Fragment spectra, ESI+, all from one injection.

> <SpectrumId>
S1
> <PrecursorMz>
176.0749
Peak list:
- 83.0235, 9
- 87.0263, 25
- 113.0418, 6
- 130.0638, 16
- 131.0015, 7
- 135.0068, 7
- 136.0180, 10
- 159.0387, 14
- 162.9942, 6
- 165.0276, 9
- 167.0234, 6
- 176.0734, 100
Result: Ion formula C7H14NO2S+; adduct and structure open. This scan alone may not settle the call. RT 1.3 min.

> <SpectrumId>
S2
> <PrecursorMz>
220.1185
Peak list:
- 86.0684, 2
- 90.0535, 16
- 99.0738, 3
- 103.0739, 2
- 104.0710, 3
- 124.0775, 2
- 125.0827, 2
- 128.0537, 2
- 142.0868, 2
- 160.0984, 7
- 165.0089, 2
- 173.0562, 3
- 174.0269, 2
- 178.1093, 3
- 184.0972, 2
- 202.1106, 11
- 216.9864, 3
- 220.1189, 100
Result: Likely formula C9H17NO5 ([M+H]+, ion C9H18NO5+). RT 1.3 min.

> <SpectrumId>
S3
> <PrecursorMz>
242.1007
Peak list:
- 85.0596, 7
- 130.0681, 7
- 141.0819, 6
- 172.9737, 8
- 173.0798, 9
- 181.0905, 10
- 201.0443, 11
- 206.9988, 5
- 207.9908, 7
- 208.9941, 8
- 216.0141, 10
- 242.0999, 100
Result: Best ion formula, uncertain: C9H17NNaO5+. This ion alone may not settle the call. RT 1.3 min.

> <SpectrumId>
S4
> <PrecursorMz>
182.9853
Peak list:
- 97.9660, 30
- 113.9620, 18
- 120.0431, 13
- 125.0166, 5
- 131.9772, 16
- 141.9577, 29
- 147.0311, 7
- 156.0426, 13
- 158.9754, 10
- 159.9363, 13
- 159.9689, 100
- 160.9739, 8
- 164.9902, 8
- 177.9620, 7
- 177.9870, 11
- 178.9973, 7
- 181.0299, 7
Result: Likely inorganic or metal-containing ion. Confidence 0.80. RT 1.4 min.

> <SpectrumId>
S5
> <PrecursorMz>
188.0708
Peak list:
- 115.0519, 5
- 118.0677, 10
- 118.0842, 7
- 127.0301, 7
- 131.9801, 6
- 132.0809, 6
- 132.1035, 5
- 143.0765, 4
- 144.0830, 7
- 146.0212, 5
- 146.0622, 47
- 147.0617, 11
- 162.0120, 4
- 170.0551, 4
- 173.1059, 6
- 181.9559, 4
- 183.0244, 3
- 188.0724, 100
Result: Ion formula C11H10NO2+; adduct and structure open. RT 1.5 min.

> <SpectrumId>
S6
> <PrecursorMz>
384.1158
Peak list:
- 130.9994, 5
- 136.0613, 5
- 154.0348, 5 = C3H8NO6+
- 162.0807, 13
- 163.0795, 5
- 188.0635, 4
- 192.0536, 8
- 211.9574, 4
- 234.0638, 12 = C9H8N5O3+ (C5H10O5 lost)
- 252.0385, 4
- 252.0727, 100
- 253.0739, 11
- 283.0287, 5
- 299.1660, 4
- 327.1390, 5
- 346.0496, 5
- 362.8772, 4
- 384.1140, 75 = C14H18N5O8+ (precursor)
Result: [M+H]+ of C14H17N5O8; best candidate, uncertain: S-N6-succinyladenosine, O=C(O)CC(Nc1ncnc2c1ncn2C1OC(CO)C(O)C1O)C(=O)O. Confidence 0.62. RT 1.5 min.
Possible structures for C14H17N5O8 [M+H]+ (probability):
  S-N6-succinyladenosine, O=C(O)CC(Nc1ncnc2c1ncn2C1OC(CO)C(O)C1O)C(=O)O (0.62)
  not listed (0.38)

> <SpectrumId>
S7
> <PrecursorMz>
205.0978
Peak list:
- 116.8465, 2
- 117.0582, 3
- 118.0650, 10 = C8H8N+ (C3H5NO2 lost)
- 119.0663, 2
- 130.0629, 3
- 132.0786, 6
- 142.0625, 3
- 143.0766, 4
- 144.0786, 6
- 146.0597, 36 = C9H8NO+ (C2H5NO lost)
- 147.0625, 6
- 159.0905, 6
- 160.0871, 2
- 170.0562, 4
- 181.9001, 1
- 188.0718, 100 = C11H10NO2+ (NH3 lost)
- 189.0756, 10
- 205.0978, 18 = C11H13N2O2+ (precursor)
Result: Likely formula C11H12N2O2 ([M+H]+, ion C11H13N2O2+). This scan alone may not settle the call. Confidence 0.88. RT 1.6 min.
Possible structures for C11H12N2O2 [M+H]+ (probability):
  2-(1H-indol-3-ylmethylamino)acetic acid, O=C(O)CNCc1c[nH]c2ccccc12 (0.38)
  Tryptophan, NC(Cc1c[nH]c2ccccc12)C(=O)O (0.12)
  not listed (0.50)

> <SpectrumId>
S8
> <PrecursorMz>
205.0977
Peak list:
- 115.0542, 1
- 118.0637, 2
- 119.0661, 1
- 132.0797, 6
- 138.1621, 1
- 142.0618, 2
- 143.0711, 2
- 144.0795, 5
- 146.0596, 28 = C9H8NO+ (C2H5NO lost)
- 147.0624, 3
- 159.0917, 9 = C10H11N2+ (CH2O2 lost)
- 160.0776, 2
- 170.0621, 4
- 188.0182, 2
- 188.0709, 100 = C11H10NO2+ (NH3 lost)
- 189.0746, 11
- 190.0848, 2
- 205.0982, 21 = C11H13N2O2+ (precursor)
Result: Likely formula C11H12N2O2 ([M+H]+, ion C11H13N2O2+). This scan alone may not settle the call. Confidence 0.88. RT 1.7 min.
Possible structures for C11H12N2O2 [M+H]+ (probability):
  2-(1H-indol-3-ylmethylamino)acetic acid, O=C(O)CNCc1c[nH]c2ccccc12 (0.38)
  Tryptophan, NC(Cc1c[nH]c2ccccc12)C(=O)O (0.12)
  not listed (0.50)

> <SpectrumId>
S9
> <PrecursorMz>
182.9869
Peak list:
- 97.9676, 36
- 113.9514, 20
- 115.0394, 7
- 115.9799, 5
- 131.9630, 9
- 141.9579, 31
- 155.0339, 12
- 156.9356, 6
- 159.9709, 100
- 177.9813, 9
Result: Likely inorganic or metal-containing ion. Confidence 0.80. RT 1.9 min.

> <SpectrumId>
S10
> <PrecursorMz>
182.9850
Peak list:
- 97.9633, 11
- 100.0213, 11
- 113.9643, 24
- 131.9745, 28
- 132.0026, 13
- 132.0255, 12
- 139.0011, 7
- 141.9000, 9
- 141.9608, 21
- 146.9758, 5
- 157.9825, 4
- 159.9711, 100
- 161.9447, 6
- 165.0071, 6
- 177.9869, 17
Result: Likely inorganic or metal-containing ion. Confidence 0.80. RT 2.0 min.

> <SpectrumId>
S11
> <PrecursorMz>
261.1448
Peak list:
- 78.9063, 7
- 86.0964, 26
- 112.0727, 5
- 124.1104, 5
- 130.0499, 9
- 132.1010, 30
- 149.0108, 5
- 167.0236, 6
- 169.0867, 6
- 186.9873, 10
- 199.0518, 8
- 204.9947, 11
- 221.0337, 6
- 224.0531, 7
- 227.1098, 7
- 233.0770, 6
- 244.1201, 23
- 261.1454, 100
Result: Ion formula C11H21N2O5+; adduct and structure open. RT 2.3 min.

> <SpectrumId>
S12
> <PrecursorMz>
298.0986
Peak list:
- 98.9855, 7
- 117.0399, 9
- 119.0322, 6
- 124.0583, 4
- 136.0624, 100 = C5H6N5+ (C6H10O3S lost)
- 141.0934, 9
- 145.0307, 3
- 194.0681, 7 = C7H8N5O2+ (C4H8OS lost)
- 231.0984, 13
- 239.0887, 5
- 242.9873, 6
- 253.0117, 6
- 257.1549, 9
- 274.9209, 6
- 296.1619, 5
- 298.0952, 31 = C11H16N5O3S+ (precursor)
Result: [M+H]+ of C11H15N5O3S; best candidate, uncertain: 5'-methylthioadenosine, CSCC1OC(n2cnc3c(N)ncnc32)C(O)C1O. This scan alone may not settle the call. Confidence 0.68. RT 2.4 min.
Possible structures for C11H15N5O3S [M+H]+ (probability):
  5'-methylthioadenosine, CSCC1OC(n2cnc3c(N)ncnc32)C(O)C1O (0.68)
  not listed (0.32)

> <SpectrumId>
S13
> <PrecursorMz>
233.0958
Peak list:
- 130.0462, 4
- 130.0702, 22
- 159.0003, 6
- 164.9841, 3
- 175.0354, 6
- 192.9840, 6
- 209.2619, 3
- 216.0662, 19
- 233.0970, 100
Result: Best ion formula, uncertain: C9H17N2O3S+. The call may need more than this one scan. RT 2.6 min.

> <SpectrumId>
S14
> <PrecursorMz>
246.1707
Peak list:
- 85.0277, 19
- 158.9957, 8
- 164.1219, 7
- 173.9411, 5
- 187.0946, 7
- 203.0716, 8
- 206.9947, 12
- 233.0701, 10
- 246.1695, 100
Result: Best ion formula, uncertain: C12H24NO4+. RT 2.8 min.

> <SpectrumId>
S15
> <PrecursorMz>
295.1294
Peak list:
- 120.0816, 7 = C8H10N+ (C6H9NO5 lost)
- 131.0455, 7 = C4H7N2O3+ (C10H12O2 lost)
- 136.0629, 100 = C7H8N2O+•
- 143.0820, 7 = C6H11N2O2+ (C8H8O3 lost)
- 154.0955, 9
- 163.0499, 6 = C8H7N2O2+ (C6H12O3 lost)
- 164.0927, 9 = C6H14NO4+ (C8H5NO lost)
- 166.0827, 25
- 174.8989, 6
- 217.0601, 8
- 224.0217, 9
- 224.9453, 4
- 232.0965, 8 = C13H14NO3+ (CH5NO2 lost)
- 236.0847, 4
- 241.0512, 5
- 255.1107, 5
- 276.1336, 3
- 278.1082, 5
Result: Tentatively Glutamylphenylalanine, NC(CCC(=O)NC(Cc1ccccc1)C(=O)O)C(=O)O or a related isomer (C14H18N2O5, [M+H]+). Class: Carboxylic acids and derivatives. Confidence 0.55. RT 2.9 min.
Possible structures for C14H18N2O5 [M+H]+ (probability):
  Glutamylphenylalanine, NC(CCC(=O)NC(Cc1ccccc1)C(=O)O)C(=O)O (0.33)
  not listed (0.67)

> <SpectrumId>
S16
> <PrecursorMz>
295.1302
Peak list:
- 86.0967, 9 = C5H12N+
- 107.0693, 11
- 120.0793, 22
- 130.0534, 9
- 136.0611, 100 = C4H10NO4+ (C10H9NO lost)
- 145.0318, 23
- 166.0876, 42 = C9H12NO2+ (C5H7NO3 lost)
- 167.0919, 16
- 176.9842, 9
- 203.0005, 11
- 248.0612, 10
- 249.0437, 10
- 278.1006, 9
- 280.9084, 10
- 286.0146, 9
- 288.7054, 13
- 293.1063, 13
- 295.1267, 31 = C14H19N2O5+ (precursor)
Result: [M+H]+ of C14H18N2O5; best candidate, uncertain: Glutamylphenylalanine, NC(CCC(=O)NC(Cc1ccccc1)C(=O)O)C(=O)O. Class: Carboxylic acids and derivatives. Confidence 0.56. RT 2.9 min.
Possible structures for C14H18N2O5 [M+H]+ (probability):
  Glutamylphenylalanine, NC(CCC(=O)NC(Cc1ccccc1)C(=O)O)C(=O)O (0.56)
  not listed (0.44)

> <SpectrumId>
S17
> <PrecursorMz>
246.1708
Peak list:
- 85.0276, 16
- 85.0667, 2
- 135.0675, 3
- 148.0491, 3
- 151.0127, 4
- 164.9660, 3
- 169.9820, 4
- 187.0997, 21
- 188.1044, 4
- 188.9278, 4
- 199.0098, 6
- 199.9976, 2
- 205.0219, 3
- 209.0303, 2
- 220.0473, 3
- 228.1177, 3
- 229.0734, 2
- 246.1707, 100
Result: Ion formula C12H24NO4+; adduct and structure open. RT 3.0 min.

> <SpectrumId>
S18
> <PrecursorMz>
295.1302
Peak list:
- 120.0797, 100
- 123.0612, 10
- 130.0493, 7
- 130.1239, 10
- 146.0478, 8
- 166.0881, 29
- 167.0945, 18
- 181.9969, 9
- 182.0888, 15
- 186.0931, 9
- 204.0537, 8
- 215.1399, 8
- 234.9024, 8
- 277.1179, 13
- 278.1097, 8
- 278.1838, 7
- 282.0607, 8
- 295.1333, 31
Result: Likely formula C14H18N2O5 ([M+H]+, ion C14H19N2O5+). RT 3.0 min.

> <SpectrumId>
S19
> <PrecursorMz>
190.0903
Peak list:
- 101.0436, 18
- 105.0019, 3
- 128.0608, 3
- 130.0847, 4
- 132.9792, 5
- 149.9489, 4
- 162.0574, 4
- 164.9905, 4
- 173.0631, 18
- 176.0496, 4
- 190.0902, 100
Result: Best ion formula, uncertain: C8H16NO2S+. RT 3.1 min.

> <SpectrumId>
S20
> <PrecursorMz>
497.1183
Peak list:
- 131.0462, 10 = C4H7N2O3+
- 136.0616, 100
- 142.0799, 11
- 159.0588, 9
- 177.0354, 24
- 184.0936, 23 = C4H14N3O5+
- 213.0368, 9
- 261.1258, 8
- 266.9619, 7
- 293.0956, 15
- 335.0854, 11
- 348.0714, 45
- 349.0743, 12
- 416.2483, 7
- 428.0371, 63
- 437.1508, 27
- 465.1239, 10
- 497.1166, 69 = C18H22N6O9P+ (precursor)
Result: Likely formula C18H21N6O9P ([M+H]+, ion C18H22N6O9P+). Confidence 0.74. RT 3.1 min.
Possible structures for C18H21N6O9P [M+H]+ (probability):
  2-Amino-3-hydroxy-4-methylbenzoyl-AMP, Cc1ccc(C(=O)OP(=O)(O)OCC2OC(n3cnc4c(N)ncnc43)C(O)C2O)c(N)c1O (0.42)
  Cc1ncc(COP(=O)(O)OC2C(CO)OC(n3cnc4c(N)ncnc43)C2O)c(C=O)c1O (0.06)
  not listed (0.52)

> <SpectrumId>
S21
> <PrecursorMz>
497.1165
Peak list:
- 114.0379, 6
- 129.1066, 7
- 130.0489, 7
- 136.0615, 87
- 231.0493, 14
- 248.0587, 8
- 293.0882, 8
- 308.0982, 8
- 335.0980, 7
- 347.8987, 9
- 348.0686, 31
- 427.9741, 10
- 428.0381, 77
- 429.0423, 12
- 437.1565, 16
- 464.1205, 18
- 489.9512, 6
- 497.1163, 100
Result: Best ion formula, uncertain: C18H22N6O9P+. This scan alone may not settle the call. RT 3.1 min.

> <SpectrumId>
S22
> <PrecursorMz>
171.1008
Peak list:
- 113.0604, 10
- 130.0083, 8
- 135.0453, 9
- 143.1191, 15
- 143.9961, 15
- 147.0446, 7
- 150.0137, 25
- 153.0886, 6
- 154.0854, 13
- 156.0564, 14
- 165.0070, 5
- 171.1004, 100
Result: Small ions: 113.0604 C6H9O2+. RT 3.2 min.

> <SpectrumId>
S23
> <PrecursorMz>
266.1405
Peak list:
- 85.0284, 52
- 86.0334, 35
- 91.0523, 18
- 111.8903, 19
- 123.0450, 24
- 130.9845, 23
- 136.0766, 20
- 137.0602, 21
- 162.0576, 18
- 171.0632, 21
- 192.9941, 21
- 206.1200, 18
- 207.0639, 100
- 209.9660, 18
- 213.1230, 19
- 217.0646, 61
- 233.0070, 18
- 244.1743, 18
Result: Neutral losses: C2H4O2 to 206.1200. Small ions: 136.0766 C8H10NO+, 123.0450 C7H7O2+, 85.0284 C4H5O2+. Possible markers: 136.0766 (tyrosine immonium). RT 3.3 min.

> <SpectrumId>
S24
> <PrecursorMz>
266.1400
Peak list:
- 85.0283, 22 = C4H5O2+ (C10H15NO2 lost)
- 86.0352, 3
- 90.0550, 2 = C3H8NO2+ (C11H12O2 lost)
- 105.0366, 2
- 138.0530, 3
- 173.0346, 2
- 192.0235, 2
- 195.0141, 2
- 205.1301, 2
- 207.0292, 2
- 207.0652, 14 = C11H11O4+ (C3H9N lost)
- 215.9862, 2
- 217.0619, 10
- 221.0142, 2
- 221.1129, 2
- 255.1232, 2
- 260.1640, 2
- 266.1398, 100 = C14H20NO4+ (precursor)
Result: Best ion formula, uncertain: C14H20NO4+. Confidence 0.80. RT 3.3 min.

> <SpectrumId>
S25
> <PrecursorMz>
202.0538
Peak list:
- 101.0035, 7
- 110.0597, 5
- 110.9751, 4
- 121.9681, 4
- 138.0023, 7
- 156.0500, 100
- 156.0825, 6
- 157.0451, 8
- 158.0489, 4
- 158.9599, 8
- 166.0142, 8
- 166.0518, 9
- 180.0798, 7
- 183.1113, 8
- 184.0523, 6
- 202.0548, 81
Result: Best ion formula, uncertain: C8H12NO3S+. This scan alone may not settle the call. RT 3.3 min.

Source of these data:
Organism or sample type: Mus musculus
Instrument: Bruker impact HD (Q-TOF)
Preparation in this study: Tissue and biofluid extracts analysed by LC-MS/MS on a Bruker impact HD Q-TOF.
Run details: material: fetal liver; time: embryonic day 17.5; treatment: poly(I:C) (maternal immune stimulation)
Project: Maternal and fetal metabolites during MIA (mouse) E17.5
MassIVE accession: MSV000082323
